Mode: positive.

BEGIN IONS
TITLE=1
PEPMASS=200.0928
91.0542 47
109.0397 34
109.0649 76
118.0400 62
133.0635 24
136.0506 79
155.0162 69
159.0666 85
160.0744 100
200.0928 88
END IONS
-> The ion is C10H10N5+. This scan alone may not settle the call. Confidence 0.91. Retention 747 s.
Assigned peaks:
- 200.0928 C10H10N5+ precursor
- 160.0744 C8H8N4+•
- 159.0666 C8H7N4+ (C2H3N lost)
- 133.0635 C7H7N3+•
- 118.0400 C6H4N3+ (C4H6N2 lost)
- 91.0542 C7H7+

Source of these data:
Source given for the study: environmental samples
MS platform: Q Exactive
Study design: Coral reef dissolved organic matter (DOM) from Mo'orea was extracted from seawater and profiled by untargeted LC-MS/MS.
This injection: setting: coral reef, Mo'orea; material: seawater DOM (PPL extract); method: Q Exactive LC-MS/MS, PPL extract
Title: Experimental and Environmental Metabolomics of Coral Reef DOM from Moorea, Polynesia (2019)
